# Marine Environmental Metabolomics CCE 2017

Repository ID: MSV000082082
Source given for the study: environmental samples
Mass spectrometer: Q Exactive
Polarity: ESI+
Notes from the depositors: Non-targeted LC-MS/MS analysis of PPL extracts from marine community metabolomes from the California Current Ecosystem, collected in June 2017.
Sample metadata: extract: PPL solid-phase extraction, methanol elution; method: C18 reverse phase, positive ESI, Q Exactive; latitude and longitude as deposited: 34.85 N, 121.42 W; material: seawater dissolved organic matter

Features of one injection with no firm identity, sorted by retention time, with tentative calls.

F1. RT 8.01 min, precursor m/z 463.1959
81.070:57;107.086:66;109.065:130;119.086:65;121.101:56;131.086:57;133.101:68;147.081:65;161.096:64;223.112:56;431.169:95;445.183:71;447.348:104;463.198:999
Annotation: Low-mass fragments fit 133.101 C10H13+, 131.086 C10H11+, 121.101 C9H13+, 119.086 C9H11+, 109.065 C7H9O+, 107.086 C8H11+, 81.070 C6H9+. No formula scored well. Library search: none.

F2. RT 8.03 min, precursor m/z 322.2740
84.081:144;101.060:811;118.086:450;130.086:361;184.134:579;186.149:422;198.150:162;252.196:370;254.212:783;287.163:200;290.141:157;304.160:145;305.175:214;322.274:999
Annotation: Low-mass fragments fit 130.086 C6H12NO2+, 118.086 C5H12NO2+, 101.060 C5H9O2+, 84.081 C5H10N+. No formula scored well. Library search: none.

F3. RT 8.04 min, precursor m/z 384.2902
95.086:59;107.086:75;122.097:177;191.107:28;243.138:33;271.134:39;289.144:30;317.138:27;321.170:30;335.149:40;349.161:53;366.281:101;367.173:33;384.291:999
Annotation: Low-mass fragments fit 122.097 C8H12N+, 107.086 C8H11+, 95.086 C7H11+. No formula scored well. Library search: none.

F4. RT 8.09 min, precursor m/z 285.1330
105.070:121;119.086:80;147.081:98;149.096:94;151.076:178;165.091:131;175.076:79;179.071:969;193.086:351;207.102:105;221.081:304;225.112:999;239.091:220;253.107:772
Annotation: Low-mass fragments fit 149.096 C10H13O+, 119.086 C9H11+, 105.070 C8H9+. No formula scored well. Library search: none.

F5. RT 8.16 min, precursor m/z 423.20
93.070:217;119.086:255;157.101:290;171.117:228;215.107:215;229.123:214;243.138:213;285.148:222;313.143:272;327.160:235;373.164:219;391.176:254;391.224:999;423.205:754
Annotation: Low-mass fragments fit 171.117 C13H15+, 119.086 C9H11+, 93.070 C7H9+. No formula scored well. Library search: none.

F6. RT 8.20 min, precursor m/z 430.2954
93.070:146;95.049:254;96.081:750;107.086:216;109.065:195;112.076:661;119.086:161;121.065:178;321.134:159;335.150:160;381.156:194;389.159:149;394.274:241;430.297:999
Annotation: Low-mass fragments fit 121.065 C8H9O+, 119.086 C9H11+, 112.076 C6H10NO+, 109.065 C7H9O+, 107.086 C8H11+, 96.081 C6H10N+, 95.049 C6H7O+, 93.070 C7H9+. No formula scored well. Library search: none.

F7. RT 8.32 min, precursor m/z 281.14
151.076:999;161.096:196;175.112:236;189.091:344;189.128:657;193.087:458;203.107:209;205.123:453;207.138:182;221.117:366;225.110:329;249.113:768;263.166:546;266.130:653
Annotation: No formula scored well. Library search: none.

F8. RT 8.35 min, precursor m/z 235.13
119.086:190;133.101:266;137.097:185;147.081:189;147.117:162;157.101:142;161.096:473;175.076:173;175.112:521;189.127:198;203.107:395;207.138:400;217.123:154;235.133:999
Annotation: Low-mass fragments fit 137.097 C9H13O+. No formula scored well. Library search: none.

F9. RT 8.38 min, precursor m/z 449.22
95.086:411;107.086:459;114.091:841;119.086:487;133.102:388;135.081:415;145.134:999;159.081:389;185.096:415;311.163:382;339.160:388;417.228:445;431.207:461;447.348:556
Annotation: Low-mass fragments fit 145.134 C7H17N2O+, 135.081 C9H11O+, 133.102 C10H13+, 119.086 C9H11+, 114.091 C6H12NO+, 107.086 C8H11+, 95.086 C7H11+. No formula scored well. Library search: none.

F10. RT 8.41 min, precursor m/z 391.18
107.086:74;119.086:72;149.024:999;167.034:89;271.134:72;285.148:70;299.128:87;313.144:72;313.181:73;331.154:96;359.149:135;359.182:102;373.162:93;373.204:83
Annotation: Low-mass fragments fit 119.086 C9H11+, 107.086 C8H11+. No formula scored well. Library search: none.

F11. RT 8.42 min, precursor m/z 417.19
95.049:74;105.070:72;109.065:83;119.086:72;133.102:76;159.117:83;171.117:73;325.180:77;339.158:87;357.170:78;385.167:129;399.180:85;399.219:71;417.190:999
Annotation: Low-mass fragments fit 171.117 C13H15+, 159.117 C12H15+, 133.102 C10H13+, 119.086 C9H11+, 109.065 C7H9O+, 105.070 C8H9+, 95.049 C6H7O+. No formula scored well. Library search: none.

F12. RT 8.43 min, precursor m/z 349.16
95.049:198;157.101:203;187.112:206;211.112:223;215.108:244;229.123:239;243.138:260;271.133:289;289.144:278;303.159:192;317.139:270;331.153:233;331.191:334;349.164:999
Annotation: Reads as calcium adduct ion (CaC14H31NO4S+). Estimated probability 0.52.

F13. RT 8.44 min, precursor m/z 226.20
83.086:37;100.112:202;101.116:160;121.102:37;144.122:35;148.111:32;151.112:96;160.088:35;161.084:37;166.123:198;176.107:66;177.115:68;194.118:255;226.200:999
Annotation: Ion formula probably C13H25N2O+. What was isolated is the M+1 isotope of that ion.

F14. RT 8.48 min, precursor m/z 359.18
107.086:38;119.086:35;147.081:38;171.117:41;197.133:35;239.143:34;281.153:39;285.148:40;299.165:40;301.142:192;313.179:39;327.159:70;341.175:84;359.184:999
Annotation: Low-mass fragments fit 171.117 C13H15+, 119.086 C9H11+, 107.086 C8H11+. No formula scored well. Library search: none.

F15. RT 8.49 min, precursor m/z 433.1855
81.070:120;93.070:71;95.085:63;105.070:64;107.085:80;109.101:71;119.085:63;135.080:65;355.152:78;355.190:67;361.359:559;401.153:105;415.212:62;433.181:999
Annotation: Low-mass fragments fit 119.085 C9H11+, 109.101 C8H13+, 107.085 C8H11+, 105.070 C8H9+, 95.085 C7H11+, 93.070 C7H9+, 81.070 C6H9+. No formula scored well. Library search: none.

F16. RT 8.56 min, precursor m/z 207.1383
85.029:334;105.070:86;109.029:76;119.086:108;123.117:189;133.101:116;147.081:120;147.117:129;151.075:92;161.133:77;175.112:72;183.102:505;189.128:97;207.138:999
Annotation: Low-mass fragments fit 161.133 C12H17+, 147.117 C11H15+, 133.101 C10H13+, 123.117 C9H15+, 119.086 C9H11+, 109.029 C6H5O2+, 105.070 C8H9+, 85.029 C4H5O2+. No formula scored well. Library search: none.

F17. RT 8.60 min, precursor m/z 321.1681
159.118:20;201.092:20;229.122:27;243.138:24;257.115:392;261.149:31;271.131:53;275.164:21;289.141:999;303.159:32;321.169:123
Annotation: No formula scored well. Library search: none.

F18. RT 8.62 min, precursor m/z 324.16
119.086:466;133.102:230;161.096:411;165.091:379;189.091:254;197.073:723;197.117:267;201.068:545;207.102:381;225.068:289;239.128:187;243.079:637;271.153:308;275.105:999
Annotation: Reads as calcium adduct ion (CaC12H27N3O3Na+). Estimated probability 0.54.

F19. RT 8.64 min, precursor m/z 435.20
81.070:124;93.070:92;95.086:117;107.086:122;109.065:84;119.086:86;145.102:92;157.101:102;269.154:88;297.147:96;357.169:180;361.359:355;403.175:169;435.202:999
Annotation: Low-mass fragments fit 119.086 C9H11+, 109.065 C7H9O+, 107.086 C8H11+, 95.086 C7H11+, 93.070 C7H9+, 81.070 C6H9+. No formula scored well. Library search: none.

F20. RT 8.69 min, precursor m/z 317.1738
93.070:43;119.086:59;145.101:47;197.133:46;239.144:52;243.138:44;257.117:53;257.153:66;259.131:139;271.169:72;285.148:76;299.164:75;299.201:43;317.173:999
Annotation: Low-mass fragments fit 119.086 C9H11+, 93.070 C7H9+. No formula scored well. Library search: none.

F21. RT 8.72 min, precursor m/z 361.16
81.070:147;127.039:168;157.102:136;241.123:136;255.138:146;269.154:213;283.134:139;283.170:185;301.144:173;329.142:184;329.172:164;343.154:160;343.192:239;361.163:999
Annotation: Reads as calcium adduct ion (CaC15H31NO4S+). Estimated probability 0.53.

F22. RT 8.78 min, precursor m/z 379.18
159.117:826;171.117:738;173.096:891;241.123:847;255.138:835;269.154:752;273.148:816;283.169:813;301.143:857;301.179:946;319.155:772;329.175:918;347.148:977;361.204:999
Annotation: Reads as calcium adduct ion (CaC16H34NO4Cl+). Estimated probability 0.51.

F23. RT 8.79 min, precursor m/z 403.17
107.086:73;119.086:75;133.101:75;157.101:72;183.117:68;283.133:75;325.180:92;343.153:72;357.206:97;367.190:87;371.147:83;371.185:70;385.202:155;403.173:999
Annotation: Low-mass fragments fit 133.101 C10H13+, 119.086 C9H11+, 107.086 C8H11+. No formula scored well. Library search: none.

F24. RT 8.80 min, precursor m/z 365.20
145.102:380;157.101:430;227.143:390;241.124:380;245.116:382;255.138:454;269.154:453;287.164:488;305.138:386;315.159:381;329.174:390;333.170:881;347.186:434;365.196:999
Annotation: Reads as calcium adduct ion (CaC16H36NO3Cl+). Estimated probability 0.66.

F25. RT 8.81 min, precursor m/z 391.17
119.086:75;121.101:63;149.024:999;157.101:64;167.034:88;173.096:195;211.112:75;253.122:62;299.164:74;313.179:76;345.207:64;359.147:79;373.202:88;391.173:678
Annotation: Low-mass fragments fit 121.101 C9H13+, 119.086 C9H11+. No formula scored well. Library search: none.

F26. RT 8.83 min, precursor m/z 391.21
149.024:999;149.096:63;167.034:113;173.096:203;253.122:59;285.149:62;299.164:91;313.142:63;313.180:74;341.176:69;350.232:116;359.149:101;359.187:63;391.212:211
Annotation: Low-mass fragments fit 149.096 C10H13O+. No formula scored well. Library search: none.

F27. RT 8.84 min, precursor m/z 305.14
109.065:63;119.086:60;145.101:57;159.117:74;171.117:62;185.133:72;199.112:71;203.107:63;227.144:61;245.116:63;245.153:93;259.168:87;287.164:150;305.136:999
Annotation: Low-mass fragments fit 171.117 C13H15+, 159.117 C12H15+, 119.086 C9H11+. No formula scored well. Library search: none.

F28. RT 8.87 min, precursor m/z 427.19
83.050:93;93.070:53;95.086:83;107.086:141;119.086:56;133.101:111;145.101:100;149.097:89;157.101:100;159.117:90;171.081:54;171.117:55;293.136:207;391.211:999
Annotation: Low-mass fragments fit 171.117 C13H15+, 159.117 C12H15+, 149.097 C10H13O+, 133.101 C10H13+, 119.086 C9H11+, 107.086 C8H11+, 95.086 C7H11+, 93.070 C7H9+, 83.050 C5H7O+. No formula scored well. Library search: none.

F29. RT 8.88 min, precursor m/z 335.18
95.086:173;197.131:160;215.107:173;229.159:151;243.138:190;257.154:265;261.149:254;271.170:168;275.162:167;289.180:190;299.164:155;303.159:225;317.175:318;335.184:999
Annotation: Reads as calcium adduct ion (CaC14H33NO3S+). Estimated probability 0.62.
